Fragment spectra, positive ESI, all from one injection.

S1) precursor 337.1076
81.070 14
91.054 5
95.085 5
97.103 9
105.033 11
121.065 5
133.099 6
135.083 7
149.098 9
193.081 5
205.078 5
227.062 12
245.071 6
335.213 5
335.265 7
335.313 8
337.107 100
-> Tentative composition C18H18NaO5+. This scan alone may not settle the call. Retention time: 6.8 min.

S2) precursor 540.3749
107.085 9 C8H11+
120.081 47 C8H10N+
125.097 12 C8H13O+
133.099 10 C10H13+
136.076 26 C8H10NO+
142.939 9
165.055 21 C9H9O3+
166.087 100 C9H12NO2+
167.090 12
182.082 64 C9H12NO3+
201.164 11 C15H21+
211.147 9 C16H19+
215.180 14 C16H23+
248.129 10 C14H18NO3+
321.260 24
323.274 9 C24H35+
339.272 37
340.275 12
504.353 34
505.357 15
522.363 16
537.323 17
-> Likely formula C33H49NO5 ([M+H]+, ion C33H50NO5+). Class: Steroids and steroid derivatives. Estimated probability 0.90. Retention time: 6.8 min.
Ranked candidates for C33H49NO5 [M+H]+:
- tyrosinolithocholic acid, CC(CCC(=O)NC(Cc1ccc(O)cc1)C(=O)O)C1CCC2C3CCC4CC(O)CCC4(C)C3CCC12C 0.17
- Phe-DCA, CC(CCC(=O)NC(Cc1ccccc1)C(=O)O)C1CCC2C3CCC4CC(O)CCC4(C)C3CC(O)C12C 0.04
- CC(CCC(=O)NC(Cc1ccc(O)cc1)C(=O)O)C1CCC2C3C(O)CC4CCCCC4(C)C3CCC12C (in silico) 0.03
- something else 0.76

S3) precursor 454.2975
95.085 5 C7H11+
109.101 6 C8H13+
119.085 7 C9H11+
121.101 7 C9H13+
125.097 5 C8H13O+
149.096 6 C10H13O+
161.134 6
171.117 5 C13H15+
173.094 4 C12H13O+
175.111 8 C12H15O+
189.164 6 C14H21+
203.180 5 C15H23+
239.238 7 C16H31O+
257.247 15 C16H33O2+
282.281 4 C18H36NO+
311.259 5 C19H35O3+
313.276 100 C19H37O3+
314.279 31
423.178 4
451.278 14
452.274 11
452.312 7
-> Ion formula C21H45NO7P+; adduct and structure open. Class: Glycerophospholipids. This scan alone may not settle the call. Estimated probability 0.92. Retention time: 6.9 min.

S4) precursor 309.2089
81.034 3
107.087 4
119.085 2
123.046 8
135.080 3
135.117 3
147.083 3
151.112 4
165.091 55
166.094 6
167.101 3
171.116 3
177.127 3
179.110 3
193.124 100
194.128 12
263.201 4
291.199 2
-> Tentative composition C18H29O4+. This scan alone may not settle the call. Retention time: 7.0 min.

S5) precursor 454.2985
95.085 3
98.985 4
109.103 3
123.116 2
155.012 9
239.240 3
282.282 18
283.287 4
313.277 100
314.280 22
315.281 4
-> Ion formula C21H45NO7P+; adduct and structure open. Retention time: 7.0 min.

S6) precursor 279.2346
67.055 34 C5H7+
79.054 27 C6H7+
81.071 85 C6H9+
82.073 7
84.961 8
91.053 7 C7H7+
93.069 16 C7H9+
95.086 100 C7H11+
105.070 14 C8H9+
107.084 13 C8H11+
109.102 28 C8H13+
119.084 12 C9H11+
121.101 17 C9H13+
131.085 24 C10H11+
133.102 17 C10H13+
135.115 12 C10H15+
147.118 11 C11H15+
149.095 16 C10H13O+
159.119 11
167.085 29
177.070 10
195.082 12
-> Likely the lipid FA 18:3 (C18H30O2, [M+H]+). Estimated probability 0.79. Retention time: 7.1 min.

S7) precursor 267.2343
83.048 3 C5H7O+
91.055 4 C7H7+
93.070 8 C7H9+
95.048 4 C6H7O+
95.086 10 C7H11+
97.027 3 C5H5O2+
97.066 4 C6H9O+
105.069 4 C8H9+
107.050 3 C7H7O+
107.087 5 C8H11+
109.065 3 C7H9O+
109.102 7 C8H13+
121.068 4
121.100 3 C9H13+
125.061 7 C7H9O2+
133.103 5
135.079 4 C9H11O+
147.117 3
211.171 32 C13H23O2+
212.173 4
237.186 18 C15H25O2+
267.234 100 precursor
-> Likely formula C17H30O2 ([M+H]+, ion C17H31O2+). Estimated probability 0.72. Retention time: 7.2 min.

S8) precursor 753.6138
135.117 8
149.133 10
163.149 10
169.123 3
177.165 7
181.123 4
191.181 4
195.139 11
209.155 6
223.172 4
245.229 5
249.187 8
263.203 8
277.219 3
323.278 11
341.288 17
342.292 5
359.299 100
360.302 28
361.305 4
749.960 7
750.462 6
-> Ion formula C48H81O6+; adduct and structure open. Some main peaks are unassigned, so the spectrum may be mixed. Retention time: 7.5 min.

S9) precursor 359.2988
81.070 26 C6H9+
93.070 22 C7H9+
95.086 44 C7H11+
107.086 44 C8H11+
109.102 45 C8H13+
121.102 59 C9H13+
123.117 14 C9H15+
133.102 28 C10H13+
135.117 100 C10H15+
147.117 22 C11H15+
149.133 78 C11H17+
161.133 18 C12H17+
163.149 38 C12H19+
175.149 16 C13H19+
177.128 20 C12H17O+
177.164 22 C13H21+
181.124 17
189.165 19
195.139 23 C12H19O2+
203.181 15 C15H23+
263.203 13
359.298 44
-> Tentatively Lithocholic acid, CC(CCC(=O)O)C1CCC2C3CCC4CC(O)CCC4(C)C3CCC12C (C24H40O3, [M+H-H2O]+). Class: Steroids and steroid derivatives. Estimated probability 0.60. Retention time: 7.5 min.
Ranked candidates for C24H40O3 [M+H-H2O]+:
- Lithocholic acid, CC(CCC(=O)O)C1CCC2C3CCC4CC(O)CCC4(C)C3CCC12C 0.60
- CC(CCC(=O)O)C1CCC2C3CCC4CCCC(O)C4(C)C3CCC12C 0.04
- 7alpha-Hydroxy-5beta-cholan-24-oic Acid, CC(CCC(=O)O)C1CCC2C3C(O)CC4CCCCC4(C)C3CCC12C 0.03
- something else 0.33

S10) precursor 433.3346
121.101 3
133.101 4
135.116 4
145.101 5 C11H13+
147.117 13 C11H15+
148.121 3
151.075 3
159.116 7 C12H15+
161.133 14 C12H17+
173.133 6 C13H17+
255.212 64 C19H27+
256.215 13
271.205 4
273.223 100 C19H29O+
274.226 19
289.218 4 C19H29O2+
357.284 5
415.323 15 C27H43O3+
416.328 4
430.326 22
431.327 6
433.334 5 precursor
-> Tentatively Barbourgenin, CC1C2C(CC3C4CCC5CC(O)CCC5(C)C4CCC32C)OC12CCC(CO)CO2 or a related isomer (C27H44O4, [M+H]+). Estimated probability 0.50. Retention time: 7.5 min.

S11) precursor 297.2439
67.055 10 C5H7+
81.070 32 C6H9+
83.085 8 C6H11+
93.070 12 C7H9+
95.086 46 C7H11+
97.064 9 C6H9O+
97.102 9 C7H13+
107.086 22 C8H11+
109.101 17 C8H13+
121.101 17 C9H13+
131.085 11 C10H11+
133.101 8 C10H13+
135.116 18 C10H15+
139.113 8 C9H15O+
145.102 12 C11H13+
147.114 14 C11H15+
155.144 10 C10H19O+
169.123 100 C10H17O2+
173.130 9
183.138 16 C11H19O2+
199.063 9
255.213 12
-> Tentative composition C18H33O3+. This scan alone may not settle the call. Estimated probability 0.86. Retention time: 7.6 min.

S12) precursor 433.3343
107.084 2
113.059 3
121.102 3
133.100 2
135.117 3
145.100 4
147.116 13 C11H15+
149.133 2
159.117 7 C12H15+
161.132 17 C12H17+
162.136 2
173.132 7 C13H17+
255.211 100 C19H27+
256.216 23
273.222 83 C19H29O+
274.225 16
357.280 5 C24H37O2+
397.315 2
415.323 16 C27H43O3+
416.326 6
430.324 3
433.334 7 precursor
-> Tentatively Barbourgenin, CC1C2C(CC3C4CCC5CC(O)CCC5(C)C4CCC32C)OC12CCC(CO)CO2 or a related isomer (C27H44O4, [M+H]+). Estimated probability 0.50. Retention time: 7.6 min.

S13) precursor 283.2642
69.070 17 C5H9+
79.054 8 C6H7+
81.067 9
83.085 31 C6H11+
93.070 19 C7H9+
95.085 26 C7H11+
97.064 16 C6H9O+
97.101 15 C7H13+
101.058 8 C5H9O2+
107.086 28 C8H11+
109.102 8 C8H13+
111.042 8
111.078 9
121.100 16 C9H13+
135.115 22 C10H15+
137.131 9 C10H17+
149.133 20 C11H17+
180.081 38
211.166 10 C13H23O2+
225.185 16 C14H25O2+
237.184 8
281.248 100
-> Ion formula C18H35O2+; adduct and structure open. Estimated probability 0.92. Retention time: 7.6 min.

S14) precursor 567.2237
89.060 1 C4H9O2+
125.096 1 C8H13O+
185.096 1 C13H13O+
209.114 1 C10H18NaO3+
233.075 3 C11H14NaO4+
241.223 1
282.281 1
310.313 2
347.112 22
348.116 6
445.188 12 C24H29O8+
446.193 5
455.319 1
507.322 1
541.338 1
563.359 1
563.861 13
564.366 12
564.863 4
565.251 1
565.341 8
567.224 100 precursor
-> Likely formula C29H36O10 ([M+Na]+, ion C29H36NaO10+). This scan alone may not settle the call. Estimated probability 0.75. Retention time: 7.6 min.

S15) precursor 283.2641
69.069 13 C5H9+
79.055 8 C6H7+
81.071 20 C6H9+
83.087 12 C6H11+
93.071 19 C7H9+
95.084 23 C7H11+
97.064 14 C6H9O+
97.101 24 C7H13+
107.084 27 C8H11+
111.078 8
121.102 39 C9H13+
123.117 8 C9H15+
125.096 16 C8H13O+
135.117 28 C10H15+
147.114 6
149.132 17 C11H17+
153.127 10 C10H17O+
163.149 13
177.161 6
180.081 18
225.183 14 C14H25O2+
281.249 100
-> Ion formula C18H35O2+; adduct and structure open. Class: Fatty Acyls. Estimated probability 1.00. Retention time: 7.6 min.

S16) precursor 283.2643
69.070 33 C5H9+
79.055 22 C6H7+
81.070 52 C6H9+
83.085 56 C6H11+
93.069 92 C7H9+
95.085 72 C7H11+
97.064 66 C6H9O+
97.101 45 C7H13+
107.085 69 C8H11+
109.100 40 C8H13+
111.080 34 C7H11O+
121.101 100 C9H13+
123.116 24 C9H15+
125.095 29 C8H13O+
135.117 92 C10H15+
139.112 33 C9H15O+
149.132 70 C11H17+
153.127 26 C10H17O+
163.148 29
177.164 21
247.242 25 C18H31+
281.246 21
-> Likely formula C18H34O2 ([M+H]+, ion C18H35O2+). Class: Fatty Acyls. Estimated probability 0.86. Retention time: 7.7 min.

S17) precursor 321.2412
83.086 5 C6H11+
93.069 7 C7H9+
123.042 6
193.121 65 C10H18NaO2+
207.137 5 C11H20NaO2+
321.241 100 precursor
-> Tentatively 10-Oxooctadecanoic acid, CCCCCCCCC(=O)CCCCCCCCC(=O)O (C18H34O3, [M+Na]+). Class: Fatty Acyls. Another ion of the same compound would help confirm this. Estimated probability 0.59. Retention time: 7.9 min.

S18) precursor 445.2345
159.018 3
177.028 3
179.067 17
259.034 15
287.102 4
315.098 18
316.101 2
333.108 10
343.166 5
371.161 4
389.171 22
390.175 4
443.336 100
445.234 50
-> Tentative composition C20H39NaO7P+. This scan alone may not settle the call. Retention time: 8.0 min.

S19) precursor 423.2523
134.983 19 C3H4O4P+
152.994 31 C3H6O5P+
162.978 38 C4H4O5P+
180.989 100 C4H6O6P+
181.993 4
199.000 7
237.051 4 C8H14O6P+
-> Tentatively dibutyl 2-dibutoxyphosphorylbutanedioate, CCCCOC(=O)CC(C(=O)OCCCC)P(=O)(OCCCC)OCCCC (C20H39O7P, [M+H]+). This scan alone may not settle the call. Estimated probability 0.55. Retention time: 8.0 min.
Ranked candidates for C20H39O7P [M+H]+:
- dibutyl 2-dibutoxyphosphorylbutanedioate, CCCCOC(=O)CC(C(=O)OCCCC)P(=O)(OCCCC)OCCCC 0.55
- something else 0.45

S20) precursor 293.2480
67.055 28 C5H7+
79.053 19 C6H7+
81.070 94 C6H9+
83.085 10 C6H11+
91.054 15 C7H7+
93.069 25 C7H9+
95.085 100 C7H11+
96.087 9
107.085 21 C8H11+
109.101 41 C8H13+
117.071 10 C9H9+
119.086 15 C9H11+
121.100 18 C9H13+
123.116 14 C9H15+
131.085 15 C10H11+
133.099 14
135.116 13 C10H15+
145.100 15 C11H13+
149.131 17 C11H17+
159.115 15 C12H15+
173.132 12
261.221 8 C18H29O+
-> Tentatively the lipid FA 18:3 methyl ester (C19H32O2, [M+H]+). Estimated probability 0.58. Retention time: 8.0 min.

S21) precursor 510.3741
81.070 9 C6H9+
95.085 17 C7H11+
107.085 8 C8H11+
109.102 22 C8H13+
119.085 8 C9H11+
121.100 16 C9H13+
123.115 10 C9H15+
133.101 9 C10H13+
135.116 25 C10H15+
142.026 89 C2H9NO4P+
147.117 51 C11H15+
149.131 14 C11H17+
161.132 32 C12H17+
175.148 29 C13H19+
201.162 8 C15H21+
215.180 17 C16H23+
217.195 10 C16H25+
229.194 10 C17H25+
369.354 100 C27H45+
370.354 26
507.333 11
507.370 9
-> Tentatively CC(C)CCCC(C)C1CCC2C3CC=C4CC(OP(=O)(O)OCCN)CCC4(C)C3CCC12C (C29H52NO4P, [M+H]+). Class: Steroids and steroid derivatives. Estimated probability 0.56. Retention time: 8.2 min.
Ranked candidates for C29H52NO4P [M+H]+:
- CC(C)CCCC(C)C1CCC2C3CC=C4CC(OP(=O)(O)OCCN)CCC4(C)C3CCC12C 0.56
- CC(C)CCCC(C)C1CCC2C3CC=C4CC(NCCOP(=O)(O)O)CCC4(C)C3CCC12C (in silico) 0.04
- something else 0.40

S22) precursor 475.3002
149.131 6 C11H17+
251.046 100
252.051 12
307.111 83 C16H20O4P+
308.113 17
363.172 76 C20H28O4P+
364.174 20
419.236 6 C24H36O4P+
420.231 5
472.369 35
473.291 13
473.361 11
475.303 22
-> Likely formula C28H43O4P ([M+H]+, ion C28H44O4P+). Class: Organic phosphoric acids and derivatives. Estimated probability 0.89. Retention time: 8.5 min.
Ranked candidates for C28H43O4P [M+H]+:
- bis(2,4-ditert-butylphenyl) hydrogen phosphate, CC(C)(C)c1ccc(OP(=O)(O)Oc2ccc(C(C)(C)C)cc2C(C)(C)C)c(C(C)(C)C)c1 0.30
- bis(2,6-ditert-butylphenyl) hydrogen phosphate, CC(C)(C)c1cccc(C(C)(C)C)c1OP(=O)(O)Oc1c(C(C)(C)C)cccc1C(C)(C)C 0.07
- CC(C)(C)CC(C)(C)c1ccc(OP(=O)(O)Oc2ccc(C(C)(C)CC(C)(C)C)cc2)cc1 0.04
- bis(3,5-ditert-butylphenyl) hydrogen phosphate, CC(C)(C)c1cc(OP(=O)(O)Oc2cc(C(C)(C)C)cc(C(C)(C)C)c2)cc(C(C)(C)C)c1 0.03
- something else 0.56

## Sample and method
Organism: Homo sapiens
Mass spectrometer: maXis
Preparation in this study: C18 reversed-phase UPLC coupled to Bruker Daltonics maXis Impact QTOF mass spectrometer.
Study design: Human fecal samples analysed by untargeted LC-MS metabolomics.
Material: feces
Method: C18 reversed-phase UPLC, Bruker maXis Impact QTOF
Project: ONR - Human- QTOF
